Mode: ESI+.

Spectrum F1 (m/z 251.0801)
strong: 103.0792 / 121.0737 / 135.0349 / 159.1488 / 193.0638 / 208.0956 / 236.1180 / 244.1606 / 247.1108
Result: Composition C10H16N2NaO2S+; not identified further. Another ion of the same compound would help confirm this. RT = 2.4 min

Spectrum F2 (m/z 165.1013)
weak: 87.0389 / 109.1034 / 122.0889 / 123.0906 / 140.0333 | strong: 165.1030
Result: Likely formula C9H12N2O ([M+H]+, ion C9H13N2O+). RT = 2.4 min

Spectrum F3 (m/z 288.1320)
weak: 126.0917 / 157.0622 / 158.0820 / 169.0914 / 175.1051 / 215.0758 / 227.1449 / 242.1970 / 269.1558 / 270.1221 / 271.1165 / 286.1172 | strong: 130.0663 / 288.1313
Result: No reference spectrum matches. Tentative formulas, best first: C15H18N3O3+, score 0.62. Top candidate: [M+H]+ of C15H17N3O3. If C15H18N3O3+: main product ions: 270.1221 C15H16N3O2+, 158.0820 C7H12NO3+, 157.0622 C6H9N2O3+, 130.0663 C9H8N+, 126.0917 C7H12NO+. Neutral losses: H2O to 270.1221. RT = 2.4 min

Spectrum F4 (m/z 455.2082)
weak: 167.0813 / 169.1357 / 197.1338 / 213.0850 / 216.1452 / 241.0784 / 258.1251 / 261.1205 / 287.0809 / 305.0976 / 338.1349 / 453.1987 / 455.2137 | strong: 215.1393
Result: Likely formula C20H30N4O8 ([M+H]+, ion C20H31N4O8+). Estimated probability 0.89. RT = 2.4 min.
Candidates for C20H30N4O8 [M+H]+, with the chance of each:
CC(C)C(NC(=O)C1CCCN1C(=O)C(CCC(=O)O)NC(=O)C1CCC(=O)N1)C(=O)O (in silico), p=0.22
something else, p=0.78
Assigned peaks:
455.2137 C20H31N4O8+ precursor
338.1349 C15H20N3O6+
305.0976 C11H17N2O8+
261.1205 C9H17N4O5+
258.1251 C14H16N3O2+
215.1393 C10H19N2O3+
197.1338 C15H17+
169.1357 C9H17N2O+
167.0813 C8H11N2O2+

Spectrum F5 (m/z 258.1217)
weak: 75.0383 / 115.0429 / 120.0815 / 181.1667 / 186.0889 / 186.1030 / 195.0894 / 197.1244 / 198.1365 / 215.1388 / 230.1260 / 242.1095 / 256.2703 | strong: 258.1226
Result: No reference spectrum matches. Formula: undetermined. Low-mass fragments fit 120.0815 C8H10N+. RT = 2.4 min

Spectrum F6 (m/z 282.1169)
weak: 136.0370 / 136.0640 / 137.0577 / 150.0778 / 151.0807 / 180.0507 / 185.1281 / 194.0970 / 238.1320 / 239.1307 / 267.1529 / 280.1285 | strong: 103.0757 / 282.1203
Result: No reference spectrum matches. Formula: undetermined. Neutral losses: C5H8O4 to 150.0778. RT = 2.4 min

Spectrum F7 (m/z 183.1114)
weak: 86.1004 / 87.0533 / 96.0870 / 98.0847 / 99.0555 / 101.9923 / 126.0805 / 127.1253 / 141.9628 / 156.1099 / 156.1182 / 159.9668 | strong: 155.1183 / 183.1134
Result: Ion formula probably C9H15N2O2+. Estimated probability 0.64. RT = 2.5 min.
Candidates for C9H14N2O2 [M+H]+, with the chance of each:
Cyclo(dehydroala-Leu), C=C1NC(=O)C(CC(C)C)NC1=O, p=0.16
something else, p=0.84
Assigned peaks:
183.1134 C9H15N2O2+ precursor
155.1183 C8H15N2O+ loss of CO
99.0555 C4H7N2O+ loss of C5H8O

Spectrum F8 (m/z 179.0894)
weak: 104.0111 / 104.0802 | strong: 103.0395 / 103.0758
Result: Likely formula C7H14O5 ([M+H]+, ion C7H15O5+). Estimated probability 0.81. RT = 2.5 min.
Assigned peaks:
103.0758 C5H11O2+ loss of C2H4O3
103.0395 C4H7O3+ loss of C3H8O2

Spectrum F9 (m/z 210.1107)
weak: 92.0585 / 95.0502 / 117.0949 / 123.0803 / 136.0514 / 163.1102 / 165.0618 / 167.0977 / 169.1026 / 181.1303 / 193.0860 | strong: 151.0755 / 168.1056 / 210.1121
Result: Ion formula probably C11H16NO3+. A better scan would help confirm this. Estimated probability 0.85. RT = 2.5 min.
Assigned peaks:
210.1121 C11H16NO3+ precursor
193.0860 C11H13O3+ loss of NH3
151.0755 C9H11O2+ loss of C2H5NO
123.0803 C8H11O+ loss of C3H5NO2
95.0502 C6H7O+

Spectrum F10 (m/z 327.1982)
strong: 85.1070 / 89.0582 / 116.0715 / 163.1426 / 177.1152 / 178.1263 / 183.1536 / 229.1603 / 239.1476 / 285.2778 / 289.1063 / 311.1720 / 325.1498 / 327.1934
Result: Ion formula probably C14H31O8+. RT = 2.5 min

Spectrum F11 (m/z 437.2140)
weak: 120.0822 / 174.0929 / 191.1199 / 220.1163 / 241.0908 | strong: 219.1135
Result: Ion formula probably C24H29N4O4+. Another ion of the same compound would help confirm this. Estimated probability 0.62. RT = 2.5 min.
Assigned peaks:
219.1135 C12H15N2O2+
191.1199 C11H15N2O+
120.0822 C8H10N+

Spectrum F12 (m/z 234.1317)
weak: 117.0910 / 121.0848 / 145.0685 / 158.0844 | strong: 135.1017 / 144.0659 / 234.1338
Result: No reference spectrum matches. Tentative formulas, best first: C10H20NO5+, score 0.62. Top candidate: [M+H]+ of C10H19NO5. If C10H20NO5+: assigned ions: 144.0659 C6H10NO3+, 135.1017 C6H15O3+, 117.0910 C6H13O2+. RT = 2.6 min

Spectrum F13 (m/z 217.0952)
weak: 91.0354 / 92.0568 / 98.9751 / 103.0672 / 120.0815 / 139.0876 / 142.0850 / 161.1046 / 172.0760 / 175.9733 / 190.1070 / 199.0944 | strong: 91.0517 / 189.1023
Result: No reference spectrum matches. Tentative formulas, best first: C12H13N2O2+, score 0.76. Top candidate: [M+H]+ of C12H12N2O2. If C12H13N2O2+: main product ions: 189.1023 C11H13N2O+, 172.0760 C11H10NO+, 120.0815 C8H10N+, 91.0517 C2H7N2O2+. Neutral losses: CO to 189.1023, CH3NO to 172.0760. RT = 2.6 min

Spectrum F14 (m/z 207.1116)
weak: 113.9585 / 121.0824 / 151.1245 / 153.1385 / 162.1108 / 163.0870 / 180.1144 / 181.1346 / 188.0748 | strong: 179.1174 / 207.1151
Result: Likely formula C11H14N2O2 ([M+H]+, ion C11H15N2O2+). Estimated probability 0.76. RT = 2.6 min.
Candidates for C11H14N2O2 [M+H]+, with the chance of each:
7-ethyl-2,2-dimethyl-4H-pyrido[3,2-b][1,4]oxazin-3-one, CCc1cnc2c(c1)OC(C)(C)C(=O)N2, p=0.14
something else, p=0.86
Assigned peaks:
207.1151 C11H15N2O2+ precursor
179.1174 C10H15N2O+ loss of CO
163.0870 C9H11N2O+ loss of C2H4O
151.1245 C9H15N2+ loss of C2O2

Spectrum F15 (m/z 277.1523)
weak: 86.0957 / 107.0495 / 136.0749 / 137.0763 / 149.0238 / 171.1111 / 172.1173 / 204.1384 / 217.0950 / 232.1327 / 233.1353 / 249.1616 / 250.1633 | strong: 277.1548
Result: Tentatively Cyclo(Tyr-Leu), CC(C)CC1NC(=O)C(Cc2ccc(O)cc2)NC1=O or a related isomer (C15H20N2O3, [M+H]+). Estimated probability 0.59. RT = 2.6 min.
Candidates, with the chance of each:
Cyclo(Tyr-Leu), CC(C)CC1NC(=O)C(Cc2ccc(O)cc2)NC1=O as [M+H]+, p=0.38
CCC(C)C1NC(=O)C(Cc2ccc(O)cc2)NC1=O as [M+H]+, p=0.20
H-Leu-Tyr-OH, CC(C)CC(N)C(=O)NC(Cc1ccc(O)cc1)C(=O)O as [M+H-H2O]+, p=0.04
H-Tyr-Leu-OH, CC(C)CC(NC(=O)C(N)Cc1ccc(O)cc1)C(=O)O as [M+H-H2O]+, p=0.03
something else, p=0.35
Assigned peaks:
277.1548 C15H21N2O3+ precursor
249.1616 C14H21N2O2+ loss of CO
232.1327 C14H18NO2+ loss of CH3NO
204.1384 C13H18NO+ loss of C2H3NO2
149.0238 C8H5O3+
136.0749 C8H10NO+
107.0495 C7H7O+
86.0957 C5H12N+

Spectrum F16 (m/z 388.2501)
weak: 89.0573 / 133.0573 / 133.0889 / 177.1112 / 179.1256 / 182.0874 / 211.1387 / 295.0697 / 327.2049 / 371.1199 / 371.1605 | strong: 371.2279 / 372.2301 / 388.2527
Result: Likely Octaethylene glycol, OCCOCCOCCOCCOCCOCCOCCOCCO (C16H34O9, [M+NH4]+). A better scan would help confirm this. Estimated probability 0.82. RT = 2.6 min.
Candidates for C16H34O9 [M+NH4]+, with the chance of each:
Octaethylene glycol, OCCOCCOCCOCCOCCOCCOCCOCCO, p=0.82
something else, p=0.18
Assigned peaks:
388.2527 C16H38NO9+ precursor
371.2279 C16H35O9+ loss of NH3
327.2049 C14H31O8+ (piece *OCCOCCOCCOCCOCCOCCOCCO)
177.1112 C8H17O4+ (piece *CCOCCOCCOCCO)

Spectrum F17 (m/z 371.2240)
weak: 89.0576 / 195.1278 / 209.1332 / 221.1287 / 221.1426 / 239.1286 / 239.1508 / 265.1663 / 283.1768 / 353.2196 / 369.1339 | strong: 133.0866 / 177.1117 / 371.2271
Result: Likely Octaethylene glycol, OCCOCCOCCOCCOCCOCCOCCOCCO (C16H34O9, [M+H]+). Estimated probability 0.80. RT = 2.6 min.
Candidates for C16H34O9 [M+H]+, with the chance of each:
Octaethylene glycol, OCCOCCOCCOCCOCCOCCOCCOCCO, p=0.80
something else, p=0.20
Assigned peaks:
371.2271 C16H35O9+ precursor
353.2196 C16H33O8+ loss of H2O
283.1768 C12H27O7+ (piece *OCCOCCOCCOCCOCCOCCO)
265.1663 C12H25O6+ (piece *CCOCCOCCOCCOCCOCCO)
239.1508 C10H23O6+ (piece *OCCOCCOCCOCCOCCO)
239.1286 C13H19O4+
177.1117 C8H17O4+ (piece *CCOCCOCCOCCO)
133.0866 C6H13O3+ (piece *CCOCCOCCO)

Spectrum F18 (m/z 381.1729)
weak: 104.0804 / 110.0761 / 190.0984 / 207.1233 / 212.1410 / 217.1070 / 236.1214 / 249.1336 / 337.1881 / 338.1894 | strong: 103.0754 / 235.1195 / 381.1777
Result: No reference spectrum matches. Formula: undetermined. Neutral losses: CO2 to 337.1881, C6H10O4 to 235.1195. RT = 2.7 min

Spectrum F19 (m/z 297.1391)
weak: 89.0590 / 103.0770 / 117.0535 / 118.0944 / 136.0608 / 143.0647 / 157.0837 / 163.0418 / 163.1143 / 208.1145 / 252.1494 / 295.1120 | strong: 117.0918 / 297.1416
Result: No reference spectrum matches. Formula: undetermined. Low-mass fragments fit 117.0535 C5H9O3+, 103.0770 C5H11O2+, 89.0590 C4H9O2+. RT = 2.7 min

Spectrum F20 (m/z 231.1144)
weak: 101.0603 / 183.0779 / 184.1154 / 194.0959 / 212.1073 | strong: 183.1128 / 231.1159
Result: Tentatively 3-(2-methylsulfanylethyl)-6-propan-2-ylpiperazine-2,5-dione, CSCCC1NC(=O)C(C(C)C)NC1=O or a related isomer (C10H18N2O2S, [M+H]+). Likely class: Carboximidic acids and derivatives. Estimated probability 0.69. RT = 2.8 min.
Candidates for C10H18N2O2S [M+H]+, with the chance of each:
3-(2-methylsulfanylethyl)-6-propan-2-ylpiperazine-2,5-dione, CSCCC1NC(=O)C(C(C)C)NC1=O, p=0.69
something else, p=0.31
Assigned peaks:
231.1159 C10H19N2O2S+ precursor
183.1128 C9H15N2O2+ loss of CH4S

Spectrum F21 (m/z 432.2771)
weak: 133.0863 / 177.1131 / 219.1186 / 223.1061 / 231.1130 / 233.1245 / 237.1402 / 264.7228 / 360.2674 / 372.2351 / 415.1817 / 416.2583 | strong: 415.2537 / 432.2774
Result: Tentatively Nonaethylene glycol, OCCOCCOCCOCCOCCOCCOCCOCCOCCO (C18H38O10, [M+NH4]+). A better scan would help confirm this. Estimated probability 0.61. RT = 2.8 min.
Candidates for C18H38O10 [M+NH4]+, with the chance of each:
Nonaethylene glycol, OCCOCCOCCOCCOCCOCCOCCOCCOCCO, p=0.61
something else, p=0.39
Assigned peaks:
432.2774 C18H42NO10+ precursor
415.2537 C18H39O10+ loss of NH3
177.1131 C8H17O4+
133.0863 C6H13O3+

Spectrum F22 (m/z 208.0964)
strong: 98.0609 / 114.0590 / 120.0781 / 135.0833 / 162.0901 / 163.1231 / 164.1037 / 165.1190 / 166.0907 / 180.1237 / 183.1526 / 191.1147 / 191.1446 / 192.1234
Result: Ion formula probably C11H14NO3+. Some main peaks are unassigned, so the spectrum may be mixed. RT = 2.8 min

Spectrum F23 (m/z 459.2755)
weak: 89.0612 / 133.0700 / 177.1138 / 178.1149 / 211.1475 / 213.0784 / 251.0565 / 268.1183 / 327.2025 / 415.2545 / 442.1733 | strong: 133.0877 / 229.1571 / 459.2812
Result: Likely decaethylene glycol, OCCOCCOCCOCCOCCOCCOCCOCCOCCOCCO (C20H42O11, [M+H]+). Estimated probability 0.75. RT = 2.9 min.
Candidates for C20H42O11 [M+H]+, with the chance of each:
decaethylene glycol, OCCOCCOCCOCCOCCOCCOCCOCCOCCOCCO, p=0.75
something else, p=0.25
Assigned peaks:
459.2812 C20H43O11+ precursor
415.2545 C18H39O10+ loss of C2H4O
327.2025 C14H31O8+ (piece *OCCOCCOCCOCCOCCOCCOCCO)
229.1571 C16H21O+
213.0784 C10H13O5+
211.1475 C16H19+
177.1138 C8H17O4+ (piece *CCOCCOCCOCCO)
133.0877 C6H13O3+ (piece *CCOCCOCCO)
89.0612 C4H9O2+ (piece *CCOCCO)

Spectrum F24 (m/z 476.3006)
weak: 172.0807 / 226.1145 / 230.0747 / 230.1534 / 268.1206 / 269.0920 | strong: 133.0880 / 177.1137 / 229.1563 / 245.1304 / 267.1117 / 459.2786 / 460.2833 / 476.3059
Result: Ion formula probably C20H46NO11+. Another ion of the same compound would help confirm this. RT = 2.9 min

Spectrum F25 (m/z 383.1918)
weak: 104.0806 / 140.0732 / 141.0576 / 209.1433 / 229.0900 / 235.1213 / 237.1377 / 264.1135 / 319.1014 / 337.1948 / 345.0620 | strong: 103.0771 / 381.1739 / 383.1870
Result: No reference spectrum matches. Formula: undetermined. Neutral losses: C6H10O4 to 237.1377. Low-mass fragments fit 103.0771 C5H11O2+. RT = 2.9 min

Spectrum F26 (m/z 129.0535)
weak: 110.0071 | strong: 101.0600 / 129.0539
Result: Likely formula C6H8O3 ([M+H]+, ion C6H9O3+). Estimated probability 0.77. RT = 2.9 min.
Candidates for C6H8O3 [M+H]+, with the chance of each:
Furaneol, CC1=C(O)C(=O)C(C)O1, p=0.15
3-ethenyl-1,4-dioxan-2-one, C=CC1OCCOC1=O, p=0.05
5-hydroxy-3,4-dimethyl-3H-furan-2-one, CC1=C(O)OC(=O)C1C, p=0.05
something else, p=0.75
Assigned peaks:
129.0539 C6H9O3+ precursor
101.0600 C5H9O2+ loss of CO

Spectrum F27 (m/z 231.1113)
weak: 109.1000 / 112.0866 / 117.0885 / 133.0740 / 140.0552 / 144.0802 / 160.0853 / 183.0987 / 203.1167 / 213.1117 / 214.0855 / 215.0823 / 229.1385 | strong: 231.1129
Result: Composition C13H15N2O2+; not identified further. RT = 2.9 min

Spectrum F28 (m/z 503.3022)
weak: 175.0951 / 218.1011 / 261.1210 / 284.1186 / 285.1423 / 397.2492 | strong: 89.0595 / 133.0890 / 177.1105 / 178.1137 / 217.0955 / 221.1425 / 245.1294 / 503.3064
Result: Ion formula probably C22H47O12+. A better scan would help confirm this. Some main peaks are unassigned, so the spectrum may be mixed. RT = 3.0 min

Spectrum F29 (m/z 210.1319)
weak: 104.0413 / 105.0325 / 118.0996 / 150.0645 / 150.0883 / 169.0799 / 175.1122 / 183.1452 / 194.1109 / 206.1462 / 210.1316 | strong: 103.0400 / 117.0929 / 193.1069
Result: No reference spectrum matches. Tentative formulas, best first: C8H20NO5+, score 0.76. If C8H20NO5+: fragments: 193.1069 C8H17O5+, 117.0929 C6H13O2+, 105.0325 C7H5O+, 103.0400 C4H7O3+. Neutral losses: NH3 to 193.1069. RT = 3.0 min

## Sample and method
Organism: Staphylococcus aureus
Mass spectrometer: maXis
Preparation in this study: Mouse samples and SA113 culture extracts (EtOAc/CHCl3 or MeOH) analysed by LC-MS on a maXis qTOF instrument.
Extract: ethyl acetate/chloroform
Strain: SA113
Study: Staphylococcus aureus SA113 - Mice atopic dermatitis experiments
